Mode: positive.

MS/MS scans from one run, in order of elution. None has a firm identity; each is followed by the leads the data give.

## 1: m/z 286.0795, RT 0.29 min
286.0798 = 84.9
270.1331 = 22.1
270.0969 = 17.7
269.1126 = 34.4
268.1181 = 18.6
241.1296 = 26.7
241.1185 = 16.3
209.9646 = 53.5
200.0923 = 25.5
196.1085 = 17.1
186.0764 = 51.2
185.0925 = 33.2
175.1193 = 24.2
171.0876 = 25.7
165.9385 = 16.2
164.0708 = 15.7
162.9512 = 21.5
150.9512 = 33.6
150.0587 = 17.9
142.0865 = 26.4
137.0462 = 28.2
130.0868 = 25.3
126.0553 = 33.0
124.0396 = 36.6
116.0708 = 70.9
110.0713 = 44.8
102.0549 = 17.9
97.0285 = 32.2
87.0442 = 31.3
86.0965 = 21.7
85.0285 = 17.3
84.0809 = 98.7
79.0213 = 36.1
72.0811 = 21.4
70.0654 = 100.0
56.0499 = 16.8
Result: Small ions: 171.0876 C6H11N4O2+, 137.0462 C5H5N4O+, 130.0868 C6H12NO2+, 126.0553 C6H8NO2+, 124.0396 C6H6NO2+, 116.0708 C5H10NO2+, 110.0713 C5H8N3+, 102.0549 C4H8NO2+, 97.0285 C5H5O2+, 87.0442 C4H7O2+, 85.0285 C4H5O2+, 84.0809 C5H10N+, 72.0811 C4H10N+, 70.0654 C4H8N+, 56.0499 C3H6N+. Often a marker: 110.0713 (histidine immonium), 84.0809 (lysine or pipecolate immonium), 70.0654 (proline immonium); isomers are possible. No formula scored well. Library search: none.

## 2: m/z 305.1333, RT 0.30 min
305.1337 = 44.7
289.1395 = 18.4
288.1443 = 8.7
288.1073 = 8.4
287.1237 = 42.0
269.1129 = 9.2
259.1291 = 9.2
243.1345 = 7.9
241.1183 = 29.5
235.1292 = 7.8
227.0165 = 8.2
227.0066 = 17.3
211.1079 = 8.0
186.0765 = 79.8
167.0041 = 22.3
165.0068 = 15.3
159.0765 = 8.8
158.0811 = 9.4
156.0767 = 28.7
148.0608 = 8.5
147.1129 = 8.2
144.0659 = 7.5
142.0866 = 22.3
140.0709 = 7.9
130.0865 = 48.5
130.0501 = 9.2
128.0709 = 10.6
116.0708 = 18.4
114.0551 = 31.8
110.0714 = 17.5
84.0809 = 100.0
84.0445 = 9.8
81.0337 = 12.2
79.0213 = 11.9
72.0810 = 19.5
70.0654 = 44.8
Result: Likely formula C12H20N2O7 ([M+H]+, ion C12H21N2O7+).
Fragment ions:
  305.1337 = precursor
  288.1073 = C12H18NO7+ (loss of NH3)
  287.1237 = C12H19N2O6+ (loss of H2O)
  269.1129 = C12H17N2O5+ (loss of 2 H2O)
  259.1291 = C11H19N2O5+ (loss of CH2O2)
  243.1345 = C11H19N2O4+ (loss of CH2O3)
  241.1183 = C11H17N2O4+ (loss of CH2O2 + H2O)
  235.1292 = C9H19N2O5+ (loss of C3H2O2)
  211.1079 = C10H15N2O3+ (loss of C2H6O4)
  186.0765 = C8H12NO4+ (loss of C4H9NO3)
  159.0765 = C6H11N2O3+ (loss of C6H10O4)
  148.0608 = C5H10NO4+ (loss of C7H11NO3)
  147.1129 = C6H15N2O2+ (loss of C6H6O5)
  144.0659 = C6H10NO3+ (loss of C6H11NO4)
  142.0866 = C7H12NO2+ (loss of C5H9NO5)
  140.0709 = C7H10NO2+ (loss of C5H11NO5)
  130.0865 = C6H12NO2+ (loss of C6H9NO5)
  130.0501 = C5H8NO3+ (loss of C7H13NO4)
  128.0709 = C6H10NO2+ (loss of C6H11NO5)
  116.0708 = C5H10NO2+ (loss of C7H11NO5)
  114.0551 = C5H8NO2+ (loss of C7H13NO5)
  84.0809 = C5H10N+
  84.0445 = C4H6NO+
  81.0337 = C5H5O+
  72.0810 = C4H10N+
  70.0654 = C4H8N+

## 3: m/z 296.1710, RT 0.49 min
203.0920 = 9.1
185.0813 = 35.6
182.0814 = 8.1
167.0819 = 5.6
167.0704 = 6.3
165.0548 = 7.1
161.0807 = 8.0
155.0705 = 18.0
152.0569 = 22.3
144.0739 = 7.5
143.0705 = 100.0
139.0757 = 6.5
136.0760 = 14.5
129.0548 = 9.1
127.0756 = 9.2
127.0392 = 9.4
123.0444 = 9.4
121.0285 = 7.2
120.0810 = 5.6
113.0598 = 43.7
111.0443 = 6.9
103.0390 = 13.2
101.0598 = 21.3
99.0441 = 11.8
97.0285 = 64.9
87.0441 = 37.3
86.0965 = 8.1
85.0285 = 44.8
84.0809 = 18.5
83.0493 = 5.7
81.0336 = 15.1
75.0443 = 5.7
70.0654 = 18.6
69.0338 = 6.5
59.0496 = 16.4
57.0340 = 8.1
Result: Likely formula C12H22O7 ([M+NH4]+, ion C12H26NO7+).
Fragment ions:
  203.0920 = C9H15O5+ (loss of C3H11NO2)
  185.0813 = C9H13O4+ (loss of C3H13NO3)
  182.0814 = C9H12NO3+ (loss of C3H14O4)
  167.0704 = C9H11O3+ (loss of C3H15NO4)
  165.0548 = C9H9O3+ (loss of C3H17NO4)
  161.0807 = C7H13O4+ (loss of C5H13NO3)
  155.0705 = C8H11O3+ (loss of C4H15NO4)
  143.0705 = C7H11O3+ (loss of C5H15NO4)
  139.0757 = C8H11O2+ (loss of C4H15NO5)
  129.0548 = C6H9O3+ (loss of C6H17NO4)
  127.0756 = C7H11O2+ (loss of C5H15NO5)
  127.0392 = C6H7O3+ (loss of C6H19NO4)
  123.0444 = C7H7O2+ (loss of C5H19NO5)
  121.0285 = C7H5O2+ (loss of C5H21NO5)
  113.0598 = C6H9O2+ (loss of C6H17NO5)
  111.0443 = C6H7O2+ (loss of C6H19NO5)
  103.0390 = C4H7O3+ (loss of C8H19NO4)
  101.0598 = C5H9O2+ (loss of C7H17NO5)
  99.0441 = C5H7O2+ (loss of C7H19NO5)
  97.0285 = C5H5O2+ (loss of C7H21NO5)
  87.0441 = C4H7O2+
  85.0285 = C4H5O2+
  83.0493 = C5H7O+
  81.0336 = C5H5O+
  75.0443 = C3H7O2+
  69.0338 = C4H5O+
  59.0496 = C3H7O+
  57.0340 = C3H5O+

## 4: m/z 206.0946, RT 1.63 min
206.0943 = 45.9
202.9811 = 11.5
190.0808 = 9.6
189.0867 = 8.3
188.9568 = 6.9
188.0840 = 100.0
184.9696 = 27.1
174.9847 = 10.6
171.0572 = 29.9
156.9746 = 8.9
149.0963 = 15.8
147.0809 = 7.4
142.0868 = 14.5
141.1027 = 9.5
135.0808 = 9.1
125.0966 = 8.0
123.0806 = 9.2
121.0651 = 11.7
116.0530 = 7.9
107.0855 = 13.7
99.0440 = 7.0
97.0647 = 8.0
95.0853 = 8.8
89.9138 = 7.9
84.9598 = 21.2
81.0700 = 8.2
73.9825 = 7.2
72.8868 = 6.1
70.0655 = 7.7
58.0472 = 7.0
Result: Ion formula probably C9H17ClNO2+. This scan alone may not settle the call.
Fragment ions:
  206.0943 = precursor
  188.0840 = C9H15ClNO+ (loss of H2O)
  171.0572 = C9H12ClO+ (loss of H2O + NH3)
  142.0868 = C7H12NO2+ (loss of C2H5Cl)
  125.0966 = C8H13O+ (loss of CH4ClNO)
  123.0806 = C8H11O+ (loss of CH6ClNO)
  107.0855 = C8H11+ (loss of CH6ClNO2)
  99.0440 = C5H7O2+ (loss of C4H10ClN)
  97.0647 = C6H9O+ (loss of C3H8ClNO)
  95.0853 = C7H11+ (loss of C2H6ClNO2)
  81.0700 = C6H9+ (loss of C3H8ClNO2)
  70.0655 = C4H8N+ (loss of C5H9ClO2)

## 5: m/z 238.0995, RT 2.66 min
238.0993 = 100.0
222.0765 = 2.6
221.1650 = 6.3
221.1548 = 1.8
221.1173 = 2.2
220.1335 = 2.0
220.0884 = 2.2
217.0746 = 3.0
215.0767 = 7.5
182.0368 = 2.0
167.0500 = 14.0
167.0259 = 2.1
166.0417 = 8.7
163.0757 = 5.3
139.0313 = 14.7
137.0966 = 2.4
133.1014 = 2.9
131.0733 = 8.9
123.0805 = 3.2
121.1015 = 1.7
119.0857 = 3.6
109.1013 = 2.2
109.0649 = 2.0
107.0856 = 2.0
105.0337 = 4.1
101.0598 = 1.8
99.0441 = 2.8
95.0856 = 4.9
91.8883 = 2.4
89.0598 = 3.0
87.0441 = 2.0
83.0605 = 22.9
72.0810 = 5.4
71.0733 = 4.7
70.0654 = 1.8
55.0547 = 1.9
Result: The ion is C13H17ClNO+.
Fragment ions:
  238.0993 = precursor
  220.0884 = C13H15ClN+ (loss of H2O)
  182.0368 = C9H9ClNO+ (loss of C4H8)
  167.0500 = C9H10ClN+•
  167.0259 = C9H8ClO+ (loss of C4H9N)
  166.0417 = C9H9ClN+ (loss of C4H8O)
  139.0313 = C8H8Cl+ (loss of C5H9NO)
  137.0966 = C9H13O+ (loss of C4H4ClN)
  133.1014 = C10H13+ (loss of C3H4ClNO)
  131.0733 = C9H9N+•
  123.0805 = C8H11O+ (loss of C5H6ClN)
  121.1015 = C9H13+ (loss of C4H4ClNO)
  119.0857 = C9H11+ (loss of C4H6ClNO)
  109.1013 = C8H13+ (loss of C5H4ClNO)
  109.0649 = C7H9O+ (loss of C6H8ClN)
  107.0856 = C8H11+ (loss of C5H6ClNO)
  105.0337 = C7H5O+ (loss of C6H12ClN)
  95.0856 = C7H11+ (loss of C6H6ClNO)
  72.0810 = C4H10N+ (loss of C9H7ClO)
  70.0654 = C4H8N+ (loss of C9H9ClO)
  55.0547 = C4H7+ (loss of C9H10ClNO)
Possible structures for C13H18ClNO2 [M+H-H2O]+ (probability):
  Radafaxine, CC1NC(C)(C)COC1(O)c1cccc(Cl)c1 0.30
  hydroxybupropion, CC(NC(C)(C)CO)C(=O)c1cccc(Cl)c1 0.30
  something else 0.40

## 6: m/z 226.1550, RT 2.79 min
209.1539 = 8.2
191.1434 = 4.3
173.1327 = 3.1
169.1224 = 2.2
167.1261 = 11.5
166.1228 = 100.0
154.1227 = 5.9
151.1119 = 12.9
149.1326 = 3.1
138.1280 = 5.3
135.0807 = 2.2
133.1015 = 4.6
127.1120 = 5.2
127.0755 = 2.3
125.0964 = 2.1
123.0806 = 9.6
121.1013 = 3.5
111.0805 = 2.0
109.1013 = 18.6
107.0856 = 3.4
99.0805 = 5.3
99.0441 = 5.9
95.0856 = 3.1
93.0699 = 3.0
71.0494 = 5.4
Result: Tentative formulas, best first: C11H20N3O2+ (82% of fragment height). Under C11H20N3O2+: fragment formulas: 166.1228 C10H16NO+, 154.1227 C9H16NO+, 151.1119 C10H15O+, 138.1280 C9H16N+, 133.1015 C10H13+, 127.1120 C8H15O+, 123.0806 C8H11O+, 109.1013 C8H13+, 99.0805 C6H11O+, 99.0441 C5H7O2+, 71.0494 C4H7O+. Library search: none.

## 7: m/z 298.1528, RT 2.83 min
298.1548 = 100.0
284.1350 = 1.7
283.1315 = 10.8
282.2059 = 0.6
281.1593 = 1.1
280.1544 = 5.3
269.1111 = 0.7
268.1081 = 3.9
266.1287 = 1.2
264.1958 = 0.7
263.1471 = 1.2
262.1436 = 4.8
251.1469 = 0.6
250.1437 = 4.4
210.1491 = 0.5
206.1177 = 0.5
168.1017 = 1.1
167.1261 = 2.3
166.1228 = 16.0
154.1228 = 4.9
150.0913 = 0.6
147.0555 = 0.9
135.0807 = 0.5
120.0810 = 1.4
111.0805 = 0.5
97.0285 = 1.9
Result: Small ions: 166.1228 C10H16NO+, 154.1228 C9H16NO+, 120.0810 C8H10N+, 97.0285 C5H5O2+. No formula scored well. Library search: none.

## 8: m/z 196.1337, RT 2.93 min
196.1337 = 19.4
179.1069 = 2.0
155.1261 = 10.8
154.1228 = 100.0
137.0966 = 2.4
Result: Ion formula probably C11H18NO2+.
Fragment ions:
  196.1337 = precursor
  154.1228 = C9H16NO+ (loss of C2H2O)

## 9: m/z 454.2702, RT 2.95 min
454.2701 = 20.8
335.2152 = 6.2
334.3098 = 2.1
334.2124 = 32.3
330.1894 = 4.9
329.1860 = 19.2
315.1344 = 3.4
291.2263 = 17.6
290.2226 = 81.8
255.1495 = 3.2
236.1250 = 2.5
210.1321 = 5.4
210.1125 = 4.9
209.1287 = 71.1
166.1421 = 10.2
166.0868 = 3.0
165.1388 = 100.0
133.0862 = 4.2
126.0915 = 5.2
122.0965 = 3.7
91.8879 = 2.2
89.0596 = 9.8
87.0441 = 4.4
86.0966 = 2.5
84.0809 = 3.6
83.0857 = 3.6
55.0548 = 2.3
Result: Ion formula probably C26H36N3O4+.
Fragment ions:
  454.2701 = precursor
  334.2124 = C18H28N3O3+ (loss of C8H8O)
  329.1860 = C19H25N2O3+ (loss of C7H11NO)
  290.2226 = C17H28N3O+ (loss of C9H8O3)
  210.1125 = C11H16NO3+
  209.1287 = C11H17N2O2+
  165.1388 = C10H17N2+
  126.0915 = C7H12NO+
  87.0441 = C4H7O2+

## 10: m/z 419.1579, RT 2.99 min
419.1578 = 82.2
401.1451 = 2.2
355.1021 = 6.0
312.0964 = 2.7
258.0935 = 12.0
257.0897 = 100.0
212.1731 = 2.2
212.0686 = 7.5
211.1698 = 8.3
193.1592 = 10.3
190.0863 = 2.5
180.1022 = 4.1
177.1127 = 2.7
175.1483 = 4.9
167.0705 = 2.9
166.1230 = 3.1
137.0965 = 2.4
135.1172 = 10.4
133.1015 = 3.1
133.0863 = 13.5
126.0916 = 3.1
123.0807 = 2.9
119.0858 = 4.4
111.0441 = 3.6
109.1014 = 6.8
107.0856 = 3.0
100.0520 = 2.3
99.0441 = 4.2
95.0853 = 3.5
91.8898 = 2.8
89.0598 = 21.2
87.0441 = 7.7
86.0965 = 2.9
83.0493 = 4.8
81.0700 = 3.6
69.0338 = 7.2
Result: Likely Benazeprilat, O=C(O)CN1C(=O)C(NC(CCc2ccccc2)C(=O)O)CCc2ccccc21 or a close isomer (C22H24N2O5, [M+Na]+).
Fragment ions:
  419.1578 = precursor
  257.0897 = C12H14N2NaO3+ (loss of C10H10O2)
  212.0686 = C11H11NNaO2+
  180.1022 = C10H14NO2+
  175.1483 = C13H19+
  135.1172 = C10H15+
  119.0858 = C9H11+
  109.1014 = C8H13+
  99.0441 = C5H7O2+
  87.0441 = C4H7O2+
  83.0493 = C5H7O+
  69.0338 = C4H5O+
Possible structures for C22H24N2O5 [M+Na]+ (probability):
  Benazeprilat, O=C(O)CN1C(=O)C(NC(CCc2ccccc2)C(=O)O)CCc2ccccc21 0.70
  something else 0.30

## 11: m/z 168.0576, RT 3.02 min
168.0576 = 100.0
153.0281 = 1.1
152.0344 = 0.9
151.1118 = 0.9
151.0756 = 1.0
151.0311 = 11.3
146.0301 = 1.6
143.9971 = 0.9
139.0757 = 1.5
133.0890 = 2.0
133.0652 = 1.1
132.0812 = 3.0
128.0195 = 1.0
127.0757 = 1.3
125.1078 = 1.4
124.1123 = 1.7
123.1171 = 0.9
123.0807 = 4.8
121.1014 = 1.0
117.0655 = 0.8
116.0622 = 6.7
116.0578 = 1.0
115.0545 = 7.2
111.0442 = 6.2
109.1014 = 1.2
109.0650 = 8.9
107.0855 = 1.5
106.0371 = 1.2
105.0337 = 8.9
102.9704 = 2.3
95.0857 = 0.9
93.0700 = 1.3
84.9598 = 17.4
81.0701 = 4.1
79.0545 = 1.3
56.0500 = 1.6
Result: The ion is C9H11ClN+. May be an in-source fragment.

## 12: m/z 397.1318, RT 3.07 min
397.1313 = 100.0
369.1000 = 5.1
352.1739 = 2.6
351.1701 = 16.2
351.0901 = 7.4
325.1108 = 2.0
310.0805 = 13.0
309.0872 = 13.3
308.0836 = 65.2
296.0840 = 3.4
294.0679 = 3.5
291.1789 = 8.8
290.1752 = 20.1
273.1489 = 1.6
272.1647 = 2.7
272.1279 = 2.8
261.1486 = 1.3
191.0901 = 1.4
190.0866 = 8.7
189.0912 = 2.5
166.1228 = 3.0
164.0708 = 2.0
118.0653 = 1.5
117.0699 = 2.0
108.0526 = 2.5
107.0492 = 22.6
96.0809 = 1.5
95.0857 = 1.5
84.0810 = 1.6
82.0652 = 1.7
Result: Mass differences fit C2H6O to 351.0901. Small ions: 107.0492 C7H7O+. No formula scored well. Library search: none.

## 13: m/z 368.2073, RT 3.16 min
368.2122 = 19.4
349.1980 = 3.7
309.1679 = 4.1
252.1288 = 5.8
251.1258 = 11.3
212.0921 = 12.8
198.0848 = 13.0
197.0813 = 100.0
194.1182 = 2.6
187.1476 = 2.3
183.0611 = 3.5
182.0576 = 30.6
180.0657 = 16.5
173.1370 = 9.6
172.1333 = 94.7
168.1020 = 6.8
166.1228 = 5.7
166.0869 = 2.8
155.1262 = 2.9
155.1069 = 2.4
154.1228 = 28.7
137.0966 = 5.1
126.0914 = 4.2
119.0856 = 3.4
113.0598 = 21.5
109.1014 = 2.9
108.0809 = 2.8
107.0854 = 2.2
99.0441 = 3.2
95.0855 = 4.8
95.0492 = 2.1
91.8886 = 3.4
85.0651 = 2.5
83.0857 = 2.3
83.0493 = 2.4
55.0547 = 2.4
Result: Small ions: 172.1333 C9H18NO2+, 166.1228 C10H16NO+, 154.1228 C9H16NO+, 137.0966 C9H13O+, 113.0598 C6H9O2+. Tentative formulas, best first: C19H30NO6+ (73% of fragment height). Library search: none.

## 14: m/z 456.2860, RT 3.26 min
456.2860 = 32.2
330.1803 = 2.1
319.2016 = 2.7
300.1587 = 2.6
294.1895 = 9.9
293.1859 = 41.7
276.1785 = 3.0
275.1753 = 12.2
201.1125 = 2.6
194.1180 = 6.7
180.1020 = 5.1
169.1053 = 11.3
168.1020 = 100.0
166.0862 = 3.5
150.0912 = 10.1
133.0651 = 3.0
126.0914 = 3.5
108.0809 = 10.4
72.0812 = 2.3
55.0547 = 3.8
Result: Ion formula probably C26H38N3O4+.
Fragment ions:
  456.2860 = precursor
  293.1859 = C16H25N2O3+ (loss of C10H13NO)
  275.1753 = C16H23N2O2+ (loss of C10H15NO2)
  194.1180 = C11H16NO2+
  180.1020 = C10H14NO2+
  168.1020 = C9H14NO2+
  150.0912 = C9H12NO+
  108.0809 = C7H10N+

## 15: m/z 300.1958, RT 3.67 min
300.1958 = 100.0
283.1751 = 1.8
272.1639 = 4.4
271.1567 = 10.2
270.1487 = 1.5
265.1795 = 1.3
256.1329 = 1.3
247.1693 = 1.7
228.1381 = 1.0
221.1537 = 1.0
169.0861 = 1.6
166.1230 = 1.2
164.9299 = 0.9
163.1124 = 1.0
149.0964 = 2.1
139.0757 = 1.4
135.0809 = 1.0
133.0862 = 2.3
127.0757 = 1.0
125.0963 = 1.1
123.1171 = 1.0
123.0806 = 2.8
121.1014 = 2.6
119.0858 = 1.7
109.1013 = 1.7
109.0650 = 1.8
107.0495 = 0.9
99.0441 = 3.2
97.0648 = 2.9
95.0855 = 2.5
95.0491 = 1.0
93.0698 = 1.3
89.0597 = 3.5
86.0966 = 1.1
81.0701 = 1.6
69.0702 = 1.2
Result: Ion formula probably C19H26NO2+.
Fragment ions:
  300.1958 = precursor
  272.1639 = C17H22NO2+ (loss of C2H4)
  271.1567 = C17H21NO2+•
  270.1487 = C17H20NO2+ (loss of C2H6)
  256.1329 = C16H18NO2+ (loss of C3H8)
  247.1693 = C16H23O2+ (loss of C3H3N)
  228.1381 = C15H18NO+ (loss of C4H8O)
  221.1537 = C14H21O2+ (loss of C5H5N)
  166.1230 = C10H16NO+ (loss of C9H10O)
  163.1124 = C11H15O+ (loss of C8H11NO)
  149.0964 = C10H13O+ (loss of C9H13NO)
  139.0757 = C8H11O2+ (loss of C11H15N)
  135.0809 = C9H11O+ (loss of C10H15NO)
  127.0757 = C7H11O2+ (loss of C12H15N)
  125.0963 = C8H13O+ (loss of C11H13NO)
  123.1171 = C9H15+ (loss of C10H11NO2)
  123.0806 = C8H11O+ (loss of C11H15NO)
  121.1014 = C9H13+ (loss of C10H13NO2)
  119.0858 = C9H11+ (loss of C10H15NO2)
  109.1013 = C8H13+ (loss of C11H13NO2)
  109.0650 = C7H9O+ (loss of C12H17NO)
  107.0495 = C7H7O+ (loss of C12H19NO)
  99.0441 = C5H7O2+
  97.0648 = C6H9O+
  95.0855 = C7H11+
  95.0491 = C6H7O+
  93.0698 = C7H9+
  86.0966 = C5H12N+
  81.0701 = C6H9+
  69.0702 = C5H9+

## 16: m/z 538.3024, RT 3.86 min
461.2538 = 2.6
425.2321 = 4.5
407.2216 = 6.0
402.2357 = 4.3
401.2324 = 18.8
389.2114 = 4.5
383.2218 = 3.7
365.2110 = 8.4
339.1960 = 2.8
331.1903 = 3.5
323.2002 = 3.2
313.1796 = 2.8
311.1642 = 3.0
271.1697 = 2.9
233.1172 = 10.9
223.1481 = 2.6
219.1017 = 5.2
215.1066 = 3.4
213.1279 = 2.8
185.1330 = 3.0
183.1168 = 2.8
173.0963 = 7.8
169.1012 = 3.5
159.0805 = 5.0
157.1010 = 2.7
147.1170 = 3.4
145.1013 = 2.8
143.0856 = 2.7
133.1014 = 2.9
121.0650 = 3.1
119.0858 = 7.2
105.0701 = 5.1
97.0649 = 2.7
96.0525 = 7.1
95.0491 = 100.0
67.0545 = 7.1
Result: Small ions: 119.0858 C9H11+, 105.0701 C8H9+, 95.0491 C6H7O+, 67.0545 C5H7+. No formula scored well. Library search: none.
